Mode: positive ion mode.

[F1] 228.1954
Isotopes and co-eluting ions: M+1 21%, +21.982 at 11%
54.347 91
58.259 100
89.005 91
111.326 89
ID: Ion formula C13H26NO2+; adduct and structure open. A better scan would help confirm this. Some main peaks are unassigned, so the spectrum may be mixed. tR 12.2 min. CE 50.

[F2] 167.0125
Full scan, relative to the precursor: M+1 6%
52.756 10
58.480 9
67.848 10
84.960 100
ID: Likely calcium adduct ion: CaC5H7N2O2+. A better scan would help confirm this. Estimated probability 0.87. tR 12.2 min. CE 50.

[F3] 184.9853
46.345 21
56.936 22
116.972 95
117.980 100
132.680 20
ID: Likely inorganic or metal-containing ion. A better scan would help confirm this. Estimated probability 0.78. tR 12.2 min. CE 50.

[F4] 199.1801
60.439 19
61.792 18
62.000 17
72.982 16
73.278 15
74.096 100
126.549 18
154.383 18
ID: C11H23N2O+; most likely C11H22N2O as [M+H]+. No structure assigned. Some main peaks are unassigned, so the spectrum may be mixed. tR 12.2 min. CE 50.

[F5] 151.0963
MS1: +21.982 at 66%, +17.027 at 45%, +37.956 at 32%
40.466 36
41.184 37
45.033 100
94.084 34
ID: Ion formula C6H15O4+; adduct and structure open. A better scan would help confirm this. Some main peaks are unassigned, so the spectrum may be mixed. tR 12.2 min. CE 50.

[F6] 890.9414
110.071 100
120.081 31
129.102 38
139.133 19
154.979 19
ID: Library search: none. Formula: undetermined. Low-mass fragments fit 129.102 C6H13N2O+, 120.081 C8H10N+, 110.071 C5H8N3+. Possible markers: 120.081 (phenylalanine immonium), 110.071 (histidine immonium). tR 12.2 min. CE 50.

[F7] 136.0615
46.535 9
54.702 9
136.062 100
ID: Best ion formula, uncertain: C5H6N5+. A better scan would help confirm this. tR 12.2 min. CE 50.

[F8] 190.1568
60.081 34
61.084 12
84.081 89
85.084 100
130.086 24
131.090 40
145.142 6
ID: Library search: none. Formula: undetermined. Low-mass fragments fit 130.086 C6H12NO2+, 84.081 C5H10N+, 60.081 C3H10N+. Possible markers: 84.081 (lysine or pipecolate immonium). The spectrum may be mixed. tR 12.2 min. CE 50.

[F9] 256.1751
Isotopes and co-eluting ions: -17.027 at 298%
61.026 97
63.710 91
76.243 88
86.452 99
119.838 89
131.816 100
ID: Best ion formula, uncertain: C10H26NO6+. This ion alone may not settle the call. Some main peaks are unassigned, so the spectrum may be mixed. tR 12.2 min. CE 50.

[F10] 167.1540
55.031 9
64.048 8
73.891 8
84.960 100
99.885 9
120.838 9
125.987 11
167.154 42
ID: Likely inorganic or metal-containing ion. A better scan would help confirm this. Estimated probability 0.78. The spectrum may be mixed. tR 12.2 min. CE 50.

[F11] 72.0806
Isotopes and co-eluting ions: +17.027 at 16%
40.906 7
44.049 12 C2H6N+
50.718 9
55.054 31 C4H7+
72.081 100 precursor
ID: C4H10N+; most likely C4H9N as [M+H]+. No structure assigned. Estimated probability 0.88. tR 12.2 min. CE 50.
Chance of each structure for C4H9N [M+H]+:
- Pyrrolidine, C1CCNC1: 0.18
- but-1-en-2-amine, C=C(N)CC: 0.03
- other: 0.79

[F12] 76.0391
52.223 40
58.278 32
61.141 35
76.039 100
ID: Best ion formula, uncertain: C2H6NO2+. A better scan would help confirm this. Some main peaks are unassigned, so the spectrum may be mixed. tR 12.2 min. CE 50.

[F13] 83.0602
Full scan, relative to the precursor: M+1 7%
42.034 100 C2H4N+
42.137 4
50.134 3
58.675 4
83.060 34 precursor
ID: Ion formula C4H7N2+; adduct and structure open. A better scan would help confirm this. Estimated probability 0.96. tR 12.2 min. CE 50.

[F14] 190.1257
60.081 26 C3H10N+
61.084 12
68.057 3
84.081 80 C5H10N+
85.084 100
130.086 14
131.090 28 C7H15S+
145.142 5
ID: C9H20NOS+; most likely C9H19NOS as [M+H]+. No structure assigned. A better scan would help confirm this. Estimated probability 0.73. The spectrum may be mixed. tR 12.3 min. CE 50.

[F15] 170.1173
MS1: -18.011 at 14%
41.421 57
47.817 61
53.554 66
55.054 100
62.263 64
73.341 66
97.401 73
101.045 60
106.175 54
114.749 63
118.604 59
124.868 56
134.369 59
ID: Ion formula C9H16NO2+; adduct and structure open. Some main peaks are unassigned, so the spectrum may be mixed. tR 12.3 min. CE 50.

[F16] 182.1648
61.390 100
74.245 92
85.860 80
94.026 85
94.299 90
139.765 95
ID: Best ion formula, uncertain: C10H20N3+. A better scan would help confirm this. Some main peaks are unassigned, so the spectrum may be mixed. tR 12.3 min. CE 50.

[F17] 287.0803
78.878 54
90.016 49
97.005 73 CH6O3P+
177.067 100 C7H14O3P+
180.082 70
ID: C9H21O6P2+; most likely C9H20O6P2 as [M+H]+. No structure assigned. A better scan would help confirm this. Estimated probability 0.77. tR 12.3 min. CE 50.
Chance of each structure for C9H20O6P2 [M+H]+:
- CCC1(COP(C)(=O)OC)COP(C)(=O)OC1: 0.38
- other: 0.62

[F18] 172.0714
45.973 33
67.054 97 C5H7+
81.045 36 C4H5N2+
109.063 63 C5H7N3+•
109.101 77
126.067 100 C5H8N3O+
ID: C6H10N3O3+; most likely C6H9N3O3 as [M+H]+. No structure assigned. Estimated probability 0.74. The spectrum may be mixed. tR 12.3 min. CE 50.
Chance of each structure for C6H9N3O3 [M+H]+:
- 2-amino-3-(1-hydroxyimidazol-4-yl)propanoic acid, NC(Cc1cn(O)cn1)C(=O)O: 0.05
- 2-amino-3-(3-hydroxyimidazol-4-yl)propanoic acid, NC(Cc1cncn1O)C(=O)O: 0.04
- 2-amino-3-(4-hydroxy-1H-imidazol-5-yl)propanoic acid, NC(Cc1[nH]cnc1O)C(=O)O: 0.04
- other: 0.87

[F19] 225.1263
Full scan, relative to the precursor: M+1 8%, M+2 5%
58.065 100 C3H8N+
58.238 5
69.649 6
100.232 5
126.777 6
168.069 73 C5H14NO3S+
225.127 52 precursor
ID: Ion formula C8H21N2O3S+; adduct and structure open. Estimated probability 0.99. tR 12.3 min. CE 50.
Chance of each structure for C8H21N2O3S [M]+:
- 3-aminopropyl-dimethyl-(3-sulfopropyl)azanium, C[N+](C)(CCCN)CCCS(=O)(=O)O: 0.30
- other: 0.70

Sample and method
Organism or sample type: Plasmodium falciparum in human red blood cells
Mass spectrometer: Thermo Orbitrap Exploris 240
Sample metadata: material: red blood cells; strain: PfD7-GFP; health: infected; dose: 41 µM; time: 8 h; chromatography: HILIC; Atlantis Premier BEH Z-HILIC (100 x 2.1mm, 1.7um)
Study: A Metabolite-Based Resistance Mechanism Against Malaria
